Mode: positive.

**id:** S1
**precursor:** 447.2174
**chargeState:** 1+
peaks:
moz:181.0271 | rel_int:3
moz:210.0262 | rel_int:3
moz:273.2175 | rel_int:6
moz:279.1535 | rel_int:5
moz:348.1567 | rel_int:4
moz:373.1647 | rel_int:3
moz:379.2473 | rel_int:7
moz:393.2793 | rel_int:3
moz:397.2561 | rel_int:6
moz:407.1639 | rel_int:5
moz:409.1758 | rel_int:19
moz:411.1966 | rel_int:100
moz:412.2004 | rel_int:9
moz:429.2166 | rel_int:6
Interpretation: Best ion formula, uncertain: C28H31O5+. (p = 0.57).
Peak assignments: 411.1966 = C28H27O3+ (loss of 2 H2O)

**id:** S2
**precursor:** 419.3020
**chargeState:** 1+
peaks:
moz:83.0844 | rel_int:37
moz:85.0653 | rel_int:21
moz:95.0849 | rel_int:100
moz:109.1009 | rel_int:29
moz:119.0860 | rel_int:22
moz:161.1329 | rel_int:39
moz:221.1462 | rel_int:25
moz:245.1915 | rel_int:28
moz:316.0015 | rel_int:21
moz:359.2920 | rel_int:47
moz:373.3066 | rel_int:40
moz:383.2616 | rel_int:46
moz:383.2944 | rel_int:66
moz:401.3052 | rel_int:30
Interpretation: Fragments with one fitting formula: 161.1329 C12H17+, 119.0860 C9H11+, 109.1009 C8H13+, 95.0849 C7H11+, 85.0653 C5H9O+, 83.0844 C6H11+.

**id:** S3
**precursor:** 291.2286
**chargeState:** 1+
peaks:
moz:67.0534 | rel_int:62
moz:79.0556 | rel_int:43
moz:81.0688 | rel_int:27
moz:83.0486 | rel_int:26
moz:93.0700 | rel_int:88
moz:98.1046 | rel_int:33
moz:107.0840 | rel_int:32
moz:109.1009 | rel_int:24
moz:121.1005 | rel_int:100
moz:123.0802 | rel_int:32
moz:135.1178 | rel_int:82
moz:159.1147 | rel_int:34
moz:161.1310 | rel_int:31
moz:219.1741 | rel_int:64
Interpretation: Fragments with one fitting formula: 109.1009 C8H13+.

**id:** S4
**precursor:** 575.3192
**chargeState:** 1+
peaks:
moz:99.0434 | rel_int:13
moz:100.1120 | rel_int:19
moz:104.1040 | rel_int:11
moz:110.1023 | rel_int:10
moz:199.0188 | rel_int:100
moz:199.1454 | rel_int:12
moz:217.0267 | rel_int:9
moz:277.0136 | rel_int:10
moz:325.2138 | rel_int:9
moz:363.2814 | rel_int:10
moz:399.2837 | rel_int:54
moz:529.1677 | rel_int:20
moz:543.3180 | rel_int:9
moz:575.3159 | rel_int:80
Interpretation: C30H48NaO9+; most likely C30H48O9 as [M+Na]+. No structure assigned. (p = 0.73).
Peak assignments: 99.0434 = C5H7O2+ | 399.2837 = C24H40NaO3+ | 575.3159 = C30H48NaO9+ (precursor)

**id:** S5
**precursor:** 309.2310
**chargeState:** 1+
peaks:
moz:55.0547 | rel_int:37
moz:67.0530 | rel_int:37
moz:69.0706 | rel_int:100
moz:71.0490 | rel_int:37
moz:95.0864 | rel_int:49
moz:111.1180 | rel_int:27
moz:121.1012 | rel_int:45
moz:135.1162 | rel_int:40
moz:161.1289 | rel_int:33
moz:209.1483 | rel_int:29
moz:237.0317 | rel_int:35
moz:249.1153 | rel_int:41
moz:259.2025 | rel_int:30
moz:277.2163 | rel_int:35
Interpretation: Fragments with one fitting formula: 135.1162 C10H15+, 121.1012 C9H13+, 95.0864 C7H11+, 69.0706 C5H9+, 55.0547 C4H7+.

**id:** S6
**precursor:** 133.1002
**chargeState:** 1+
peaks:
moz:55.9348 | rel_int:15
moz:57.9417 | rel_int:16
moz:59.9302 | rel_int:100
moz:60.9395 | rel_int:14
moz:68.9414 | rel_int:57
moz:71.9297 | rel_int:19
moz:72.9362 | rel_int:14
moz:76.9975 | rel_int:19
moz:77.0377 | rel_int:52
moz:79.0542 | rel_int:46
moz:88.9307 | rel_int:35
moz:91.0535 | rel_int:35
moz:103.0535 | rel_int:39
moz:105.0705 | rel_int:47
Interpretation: The ion is C10H13+. Much of the strong signal is not assigned to this ion.

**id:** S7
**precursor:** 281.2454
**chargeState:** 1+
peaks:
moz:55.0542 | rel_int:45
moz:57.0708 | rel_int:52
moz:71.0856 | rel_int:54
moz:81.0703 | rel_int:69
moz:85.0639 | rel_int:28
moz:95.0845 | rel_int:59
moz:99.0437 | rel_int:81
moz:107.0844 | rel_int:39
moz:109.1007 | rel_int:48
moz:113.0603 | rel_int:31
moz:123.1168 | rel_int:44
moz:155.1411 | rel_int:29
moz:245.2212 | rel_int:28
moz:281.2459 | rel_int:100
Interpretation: Fragments with one fitting formula: 123.1168 C9H15+, 109.1007 C8H13+, 81.0703 C6H9+, 71.0856 C5H11+, 57.0708 C4H9+, 55.0542 C4H7+.

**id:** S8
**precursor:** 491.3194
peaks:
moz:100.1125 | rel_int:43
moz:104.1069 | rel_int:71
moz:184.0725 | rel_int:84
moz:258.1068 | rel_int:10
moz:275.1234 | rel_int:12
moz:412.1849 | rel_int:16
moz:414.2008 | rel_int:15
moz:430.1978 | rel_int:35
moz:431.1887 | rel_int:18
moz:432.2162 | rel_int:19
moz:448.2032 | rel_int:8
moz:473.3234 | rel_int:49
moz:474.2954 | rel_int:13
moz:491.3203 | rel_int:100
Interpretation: Fragments with one fitting formula: 104.1069 C5H14NO+, 100.1125 C6H14N+. Possible markers: 104.1069 (choline).

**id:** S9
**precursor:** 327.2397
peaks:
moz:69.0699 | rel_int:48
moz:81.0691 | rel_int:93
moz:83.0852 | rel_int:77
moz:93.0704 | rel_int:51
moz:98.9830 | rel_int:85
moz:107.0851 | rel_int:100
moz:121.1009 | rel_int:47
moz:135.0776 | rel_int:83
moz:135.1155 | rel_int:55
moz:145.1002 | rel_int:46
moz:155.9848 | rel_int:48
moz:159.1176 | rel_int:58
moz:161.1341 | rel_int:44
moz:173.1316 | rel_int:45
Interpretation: Fragments with one fitting formula: 159.1176 C12H15+, 121.1009 C9H13+, 107.0851 C8H11+, 93.0704 C7H9+, 83.0852 C6H11+, 69.0699 C5H9+.

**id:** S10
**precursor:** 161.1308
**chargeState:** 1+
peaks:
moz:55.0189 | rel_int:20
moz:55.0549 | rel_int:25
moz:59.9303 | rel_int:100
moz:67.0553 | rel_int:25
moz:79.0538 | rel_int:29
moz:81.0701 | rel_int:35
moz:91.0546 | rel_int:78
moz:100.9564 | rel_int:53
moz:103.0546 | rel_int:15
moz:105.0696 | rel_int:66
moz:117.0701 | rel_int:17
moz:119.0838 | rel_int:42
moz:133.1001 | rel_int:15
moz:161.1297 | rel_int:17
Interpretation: Mass differences fit C2H4 to 133.1001, C3H6 to 119.0838. Fragments with one fitting formula: 117.0701 C9H9+, 105.0696 C8H9+, 103.0546 C8H7+, 81.0701 C6H9+, 79.0538 C6H7+, 67.0553 C5H7+, 55.0549 C4H7+.

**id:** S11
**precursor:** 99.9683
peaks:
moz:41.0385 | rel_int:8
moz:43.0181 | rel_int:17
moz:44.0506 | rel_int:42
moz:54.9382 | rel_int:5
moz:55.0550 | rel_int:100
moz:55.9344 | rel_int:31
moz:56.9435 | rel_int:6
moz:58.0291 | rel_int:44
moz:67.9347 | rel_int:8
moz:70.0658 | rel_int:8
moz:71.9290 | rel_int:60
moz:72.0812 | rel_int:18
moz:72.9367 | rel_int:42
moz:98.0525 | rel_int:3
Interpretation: No annotation.

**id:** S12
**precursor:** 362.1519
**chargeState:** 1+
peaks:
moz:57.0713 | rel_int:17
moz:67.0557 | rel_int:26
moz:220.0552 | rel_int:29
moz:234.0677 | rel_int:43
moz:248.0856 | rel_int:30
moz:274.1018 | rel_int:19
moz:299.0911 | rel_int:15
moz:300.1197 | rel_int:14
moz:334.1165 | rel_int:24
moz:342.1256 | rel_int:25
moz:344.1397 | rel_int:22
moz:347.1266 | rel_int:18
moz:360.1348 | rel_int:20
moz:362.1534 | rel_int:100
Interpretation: Mass differences fit H2O to 344.1397. Tentative formulas, best first: C12H25N3NaO8+ (score 0.08, explains 70%).

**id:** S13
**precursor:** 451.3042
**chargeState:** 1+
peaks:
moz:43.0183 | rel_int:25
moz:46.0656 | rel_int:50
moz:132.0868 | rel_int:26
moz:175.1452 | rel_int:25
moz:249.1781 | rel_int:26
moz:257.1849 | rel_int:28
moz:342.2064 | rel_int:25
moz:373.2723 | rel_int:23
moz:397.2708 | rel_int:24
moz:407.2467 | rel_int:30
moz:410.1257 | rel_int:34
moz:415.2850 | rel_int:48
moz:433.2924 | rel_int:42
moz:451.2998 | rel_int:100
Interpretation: Mass differences fit H2O to 433.2924, 3 H2O to 397.2708. Fragments with one fitting formula: 46.0656 C2H8N+, 43.0183 C2H3O+.

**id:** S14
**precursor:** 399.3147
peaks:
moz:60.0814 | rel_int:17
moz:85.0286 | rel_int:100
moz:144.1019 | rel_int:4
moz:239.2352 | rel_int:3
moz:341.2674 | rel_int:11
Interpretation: Fragments with one fitting formula: 85.0286 C4H5O2+, 60.0814 C3H10N+. Possible markers: 85.0286 (the acylcarnitine marker).

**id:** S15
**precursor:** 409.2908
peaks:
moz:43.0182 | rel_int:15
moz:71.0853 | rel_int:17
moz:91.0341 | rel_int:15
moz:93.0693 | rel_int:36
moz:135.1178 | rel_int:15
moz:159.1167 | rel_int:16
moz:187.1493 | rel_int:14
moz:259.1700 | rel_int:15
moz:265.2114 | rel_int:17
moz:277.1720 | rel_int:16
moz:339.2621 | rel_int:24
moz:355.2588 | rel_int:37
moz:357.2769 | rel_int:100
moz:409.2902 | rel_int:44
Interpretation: Mass differences fit 3 H2O to 355.2588. Fragments with one fitting formula: 159.1167 C12H15+, 135.1178 C10H15+, 93.0693 C7H9+, 71.0853 C5H11+, 43.0182 C2H3O+.

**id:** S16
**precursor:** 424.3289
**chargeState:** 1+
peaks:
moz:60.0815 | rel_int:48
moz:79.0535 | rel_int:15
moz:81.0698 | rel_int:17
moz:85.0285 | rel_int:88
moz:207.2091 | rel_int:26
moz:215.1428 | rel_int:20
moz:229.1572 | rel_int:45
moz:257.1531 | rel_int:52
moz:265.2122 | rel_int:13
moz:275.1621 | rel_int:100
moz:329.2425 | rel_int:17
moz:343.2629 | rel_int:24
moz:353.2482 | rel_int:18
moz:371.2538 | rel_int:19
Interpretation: Fragments with one fitting formula: 85.0285 C4H5O2+, 81.0698 C6H9+, 60.0815 C3H10N+. Possible markers: 85.0285 (the acylcarnitine marker).

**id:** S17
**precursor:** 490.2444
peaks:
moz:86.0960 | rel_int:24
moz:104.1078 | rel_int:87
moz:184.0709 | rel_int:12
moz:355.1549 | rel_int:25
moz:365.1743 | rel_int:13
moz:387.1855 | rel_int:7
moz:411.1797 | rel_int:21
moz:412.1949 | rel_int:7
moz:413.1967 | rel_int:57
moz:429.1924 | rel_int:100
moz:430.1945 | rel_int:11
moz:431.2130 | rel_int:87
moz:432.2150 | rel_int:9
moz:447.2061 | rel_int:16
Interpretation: Fragments with one fitting formula: 104.1078 C5H14NO+, 86.0960 C5H12N+. Possible markers: 104.1078 (choline).

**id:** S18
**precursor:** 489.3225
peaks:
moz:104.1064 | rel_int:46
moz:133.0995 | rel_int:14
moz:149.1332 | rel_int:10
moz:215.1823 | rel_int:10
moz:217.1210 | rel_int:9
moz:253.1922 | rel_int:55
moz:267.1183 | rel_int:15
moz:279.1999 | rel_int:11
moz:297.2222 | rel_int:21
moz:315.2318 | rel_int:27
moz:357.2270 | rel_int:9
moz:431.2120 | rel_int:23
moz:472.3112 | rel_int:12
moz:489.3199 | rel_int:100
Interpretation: Best ion formula, uncertain: C29H45O6+.

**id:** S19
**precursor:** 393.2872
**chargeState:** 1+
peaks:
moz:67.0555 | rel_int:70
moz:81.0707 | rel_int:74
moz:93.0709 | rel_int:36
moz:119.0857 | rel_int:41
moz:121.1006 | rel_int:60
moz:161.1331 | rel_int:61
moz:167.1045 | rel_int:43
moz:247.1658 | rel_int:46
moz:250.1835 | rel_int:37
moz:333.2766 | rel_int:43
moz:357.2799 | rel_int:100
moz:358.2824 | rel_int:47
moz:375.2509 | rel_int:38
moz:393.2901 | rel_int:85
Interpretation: Fragments with one fitting formula: 161.1331 C12H17+, 121.1006 C9H13+, 119.0857 C9H11+, 93.0709 C7H9+, 81.0707 C6H9+.

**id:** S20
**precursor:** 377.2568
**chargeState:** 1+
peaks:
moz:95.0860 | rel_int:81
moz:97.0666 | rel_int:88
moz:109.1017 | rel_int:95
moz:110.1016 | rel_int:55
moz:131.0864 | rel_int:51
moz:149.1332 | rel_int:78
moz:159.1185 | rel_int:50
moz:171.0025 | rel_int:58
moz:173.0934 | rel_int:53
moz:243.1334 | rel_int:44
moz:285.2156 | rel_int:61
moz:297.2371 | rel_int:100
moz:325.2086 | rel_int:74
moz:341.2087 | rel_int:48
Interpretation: Fragments with one fitting formula: 149.1332 C11H17+, 131.0864 C10H11+, 109.1017 C8H13+, 95.0860 C7H11+.

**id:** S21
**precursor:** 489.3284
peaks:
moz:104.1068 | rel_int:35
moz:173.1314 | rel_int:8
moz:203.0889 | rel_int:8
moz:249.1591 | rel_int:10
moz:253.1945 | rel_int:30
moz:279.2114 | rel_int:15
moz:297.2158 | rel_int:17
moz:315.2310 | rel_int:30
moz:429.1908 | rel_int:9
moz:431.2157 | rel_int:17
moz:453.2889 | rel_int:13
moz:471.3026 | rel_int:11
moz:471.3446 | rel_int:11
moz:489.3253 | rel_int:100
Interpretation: Fragments with one fitting formula: 104.1068 C5H14NO+. Possible markers: 104.1068 (choline). Tentative formulas, best first: C23H45N4O7+ (score 0.15, explains 63%).

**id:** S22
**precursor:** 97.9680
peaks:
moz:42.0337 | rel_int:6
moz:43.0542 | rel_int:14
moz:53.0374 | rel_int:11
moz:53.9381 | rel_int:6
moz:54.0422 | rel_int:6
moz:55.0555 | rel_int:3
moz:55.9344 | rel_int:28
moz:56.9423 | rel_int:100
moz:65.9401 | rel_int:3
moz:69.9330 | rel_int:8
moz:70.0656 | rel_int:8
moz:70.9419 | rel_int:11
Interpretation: Reads as inorganic or metal-containing ion. (p = 0.80).

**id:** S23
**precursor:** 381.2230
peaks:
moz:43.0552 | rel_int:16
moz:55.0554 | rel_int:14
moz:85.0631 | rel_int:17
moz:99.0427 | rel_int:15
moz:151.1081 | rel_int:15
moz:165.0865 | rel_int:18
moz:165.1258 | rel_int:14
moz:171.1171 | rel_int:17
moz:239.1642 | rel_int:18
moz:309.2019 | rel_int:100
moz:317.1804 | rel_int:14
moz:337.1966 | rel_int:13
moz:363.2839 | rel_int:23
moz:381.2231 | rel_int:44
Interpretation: Fragments with one fitting formula: 171.1171 C13H15+, 43.0552 C3H7+.

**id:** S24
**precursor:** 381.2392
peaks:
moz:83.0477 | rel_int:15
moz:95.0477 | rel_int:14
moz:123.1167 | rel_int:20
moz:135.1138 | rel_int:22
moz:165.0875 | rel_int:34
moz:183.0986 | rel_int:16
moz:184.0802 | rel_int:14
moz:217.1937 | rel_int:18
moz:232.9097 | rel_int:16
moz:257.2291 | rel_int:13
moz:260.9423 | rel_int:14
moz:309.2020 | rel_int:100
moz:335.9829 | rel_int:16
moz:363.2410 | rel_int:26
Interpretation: Fragments with one fitting formula: 123.1167 C9H15+.

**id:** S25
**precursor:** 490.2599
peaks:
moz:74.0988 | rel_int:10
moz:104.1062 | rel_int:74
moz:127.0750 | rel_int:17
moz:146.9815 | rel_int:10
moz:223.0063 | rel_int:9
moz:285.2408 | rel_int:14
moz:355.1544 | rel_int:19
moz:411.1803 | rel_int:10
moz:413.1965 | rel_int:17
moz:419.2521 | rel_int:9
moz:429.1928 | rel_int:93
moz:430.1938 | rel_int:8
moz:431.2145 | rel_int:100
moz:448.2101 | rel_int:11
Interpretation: Mass differences fit C3H6 to 448.2101. Fragments with one fitting formula: 104.1062 C5H14NO+. Possible markers: 104.1062 (choline).

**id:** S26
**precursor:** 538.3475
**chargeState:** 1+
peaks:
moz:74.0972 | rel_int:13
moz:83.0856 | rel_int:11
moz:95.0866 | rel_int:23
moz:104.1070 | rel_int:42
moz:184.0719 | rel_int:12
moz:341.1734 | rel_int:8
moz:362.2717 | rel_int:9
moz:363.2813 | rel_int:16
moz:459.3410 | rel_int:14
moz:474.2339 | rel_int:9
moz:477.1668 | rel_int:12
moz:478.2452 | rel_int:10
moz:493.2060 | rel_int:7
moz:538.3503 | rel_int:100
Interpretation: Fragments with one fitting formula: 104.1070 C5H14NO+, 95.0866 C7H11+, 83.0856 C6H11+, 74.0972 C4H12N+. Possible markers: 104.1070 (choline).

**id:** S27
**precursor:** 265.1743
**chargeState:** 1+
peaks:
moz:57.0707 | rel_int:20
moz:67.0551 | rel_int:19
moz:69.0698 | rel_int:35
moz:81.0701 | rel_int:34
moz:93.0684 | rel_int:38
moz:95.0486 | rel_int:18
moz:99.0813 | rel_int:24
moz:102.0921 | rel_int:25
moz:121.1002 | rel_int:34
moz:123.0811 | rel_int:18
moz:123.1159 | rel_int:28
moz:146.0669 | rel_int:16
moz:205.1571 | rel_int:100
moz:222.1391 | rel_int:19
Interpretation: Fragments with one fitting formula: 81.0701 C6H9+, 69.0698 C5H9+, 67.0551 C5H7+, 57.0707 C4H9+.

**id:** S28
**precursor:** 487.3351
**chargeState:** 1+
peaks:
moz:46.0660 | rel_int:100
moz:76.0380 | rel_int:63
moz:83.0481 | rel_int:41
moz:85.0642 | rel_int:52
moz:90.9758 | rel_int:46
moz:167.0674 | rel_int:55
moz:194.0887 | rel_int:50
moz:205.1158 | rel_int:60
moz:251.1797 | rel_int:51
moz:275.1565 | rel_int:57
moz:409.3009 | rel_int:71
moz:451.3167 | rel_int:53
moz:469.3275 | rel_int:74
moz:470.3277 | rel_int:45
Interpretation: Fragments with one fitting formula: 76.0380 C2H6NO2+, 46.0660 C2H8N+.

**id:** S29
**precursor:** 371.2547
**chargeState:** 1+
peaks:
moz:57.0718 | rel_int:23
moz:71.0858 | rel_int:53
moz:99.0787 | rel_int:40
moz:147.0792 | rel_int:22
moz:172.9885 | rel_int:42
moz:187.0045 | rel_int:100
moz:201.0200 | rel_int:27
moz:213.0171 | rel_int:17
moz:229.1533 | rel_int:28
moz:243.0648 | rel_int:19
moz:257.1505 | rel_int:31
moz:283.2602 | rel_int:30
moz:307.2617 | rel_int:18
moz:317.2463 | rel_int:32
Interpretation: Fragments with one fitting formula: 71.0858 C5H11+.

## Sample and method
Organism or sample type: Homo sapiens
Instrument: 6545 Q-TOF LC/MS
Project: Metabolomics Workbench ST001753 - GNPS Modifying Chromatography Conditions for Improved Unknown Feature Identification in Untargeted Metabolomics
